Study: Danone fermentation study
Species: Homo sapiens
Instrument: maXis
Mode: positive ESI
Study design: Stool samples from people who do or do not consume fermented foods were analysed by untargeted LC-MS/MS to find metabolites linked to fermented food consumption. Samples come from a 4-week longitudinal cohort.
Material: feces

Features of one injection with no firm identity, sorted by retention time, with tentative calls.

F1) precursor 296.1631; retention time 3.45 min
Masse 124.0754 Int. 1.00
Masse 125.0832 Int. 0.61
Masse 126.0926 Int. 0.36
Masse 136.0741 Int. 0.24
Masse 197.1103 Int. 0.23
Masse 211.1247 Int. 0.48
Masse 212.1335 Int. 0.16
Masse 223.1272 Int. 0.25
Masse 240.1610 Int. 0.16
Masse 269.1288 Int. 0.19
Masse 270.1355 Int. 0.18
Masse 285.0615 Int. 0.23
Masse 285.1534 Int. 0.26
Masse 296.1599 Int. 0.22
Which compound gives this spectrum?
Best ion formula, uncertain: C19H22NO2+. This scan alone may not settle the call. Much of the strong signal is not assigned to this ion.

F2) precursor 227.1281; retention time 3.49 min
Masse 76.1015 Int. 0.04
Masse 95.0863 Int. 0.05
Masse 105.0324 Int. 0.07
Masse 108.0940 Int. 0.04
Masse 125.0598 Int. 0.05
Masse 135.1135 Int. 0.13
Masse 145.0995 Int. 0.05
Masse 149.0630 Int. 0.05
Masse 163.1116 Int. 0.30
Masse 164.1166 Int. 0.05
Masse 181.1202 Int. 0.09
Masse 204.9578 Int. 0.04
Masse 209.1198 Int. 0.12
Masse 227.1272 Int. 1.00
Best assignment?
Composition C12H19O4+; not identified further. This scan alone may not settle the call.

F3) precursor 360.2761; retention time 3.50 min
Masse 105.0290 Int. 0.10
Masse 163.0754 Int. 0.89 C10H11O2+
Masse 164.0808 Int. 0.15
Masse 174.1532 Int. 0.19
Masse 175.1564 Int. 0.10
Masse 246.1689 Int. 0.30 C12H24NO4+
Masse 287.0739 Int. 0.08
Masse 302.1093 Int. 0.09
Masse 323.1874 Int. 0.10
Masse 324.1422 Int. 0.14
Masse 345.1566 Int. 0.09
Masse 347.2064 Int. 0.08
Masse 358.1671 Int. 0.09
Masse 360.2747 Int. 1.00 C19H38NO5+ (precursor)
Identity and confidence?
Best ion formula, uncertain: C19H38NO5+. This scan alone may not settle the call.
Structure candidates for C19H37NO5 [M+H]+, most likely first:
  CC1CCCCC1OCCCCCCN1CC(O)C(O)C(O)C1CO: 7%
  CC1CCC(OCCCCCCN2CC(O)C(O)C(O)C2CO)CC1: 5%
  CC1CCCC(OCCCCCCN2CC(O)C(O)C(O)C2CO)C1: 5%
  not listed: 83%

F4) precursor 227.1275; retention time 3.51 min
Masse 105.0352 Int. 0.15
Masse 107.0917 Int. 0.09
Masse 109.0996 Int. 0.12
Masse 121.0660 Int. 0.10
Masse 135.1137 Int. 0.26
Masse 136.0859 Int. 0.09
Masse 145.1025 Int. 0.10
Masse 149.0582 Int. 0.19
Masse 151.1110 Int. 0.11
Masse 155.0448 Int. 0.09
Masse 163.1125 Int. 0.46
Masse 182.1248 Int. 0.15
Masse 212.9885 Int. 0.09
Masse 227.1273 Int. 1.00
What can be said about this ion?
Composition C12H19O4+; not identified further. This scan alone may not settle the call.

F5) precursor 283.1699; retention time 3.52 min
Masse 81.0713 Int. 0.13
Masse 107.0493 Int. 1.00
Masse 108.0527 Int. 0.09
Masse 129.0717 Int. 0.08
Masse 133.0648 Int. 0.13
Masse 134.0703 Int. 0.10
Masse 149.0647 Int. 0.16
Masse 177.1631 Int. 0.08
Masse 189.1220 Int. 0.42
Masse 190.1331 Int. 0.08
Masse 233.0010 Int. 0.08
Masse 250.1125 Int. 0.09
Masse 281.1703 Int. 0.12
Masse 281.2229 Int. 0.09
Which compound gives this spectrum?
Formula: undetermined. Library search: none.

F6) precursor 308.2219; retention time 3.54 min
Masse 123.0642 Int. 0.01
Masse 125.0632 Int. 0.02
Masse 136.0766 Int. 0.05 C8H10NO+
Masse 137.0805 Int. 0.02
Masse 150.0900 Int. 0.02
Masse 153.0924 Int. 0.02
Masse 190.1241 Int. 0.02
Masse 192.1294 Int. 0.02
Masse 207.0746 Int. 0.01
Masse 226.1283 Int. 0.02
Masse 262.2149 Int. 0.02 C17H28NO+
Masse 290.2130 Int. 0.16 C18H28NO2+
Masse 306.1436 Int. 0.01
Masse 308.2222 Int. 1.00 C18H30NO3+ (precursor)
Annotation?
Likely formula C18H29NO3 ([M+H]+, ion C18H30NO3+).
Structure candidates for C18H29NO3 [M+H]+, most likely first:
  O=C(O)CC1(CN2CC3(CCCCC3)CC2=O)CCCCC1: 29%
  1-hydroxy-12-(5-hydroxy-6-methylpyridin-2-yl)dodecan-6-one, Cc1nc(CCCCCCC(=O)CCCCCO)ccc1O: 4%
  not listed: 67%

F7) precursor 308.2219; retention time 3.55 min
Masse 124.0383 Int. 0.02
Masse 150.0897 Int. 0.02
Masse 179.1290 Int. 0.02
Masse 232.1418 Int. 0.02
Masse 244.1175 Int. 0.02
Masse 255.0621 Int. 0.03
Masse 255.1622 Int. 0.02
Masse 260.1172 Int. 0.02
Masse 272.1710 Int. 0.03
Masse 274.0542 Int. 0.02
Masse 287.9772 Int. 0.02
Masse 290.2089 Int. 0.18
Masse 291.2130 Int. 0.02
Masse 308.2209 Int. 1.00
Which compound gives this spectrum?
Likely formula C18H29NO3 ([M+H]+, ion C18H30NO3+).

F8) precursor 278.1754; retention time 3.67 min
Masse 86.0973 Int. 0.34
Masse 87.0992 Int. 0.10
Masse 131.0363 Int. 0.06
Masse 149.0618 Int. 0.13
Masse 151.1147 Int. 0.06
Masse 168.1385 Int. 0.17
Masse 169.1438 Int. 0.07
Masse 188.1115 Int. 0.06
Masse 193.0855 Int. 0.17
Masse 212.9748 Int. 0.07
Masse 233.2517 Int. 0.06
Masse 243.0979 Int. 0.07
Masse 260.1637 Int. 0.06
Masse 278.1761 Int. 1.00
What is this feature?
Likely formula C16H23NO3 ([M+H]+, ion C16H24NO3+).
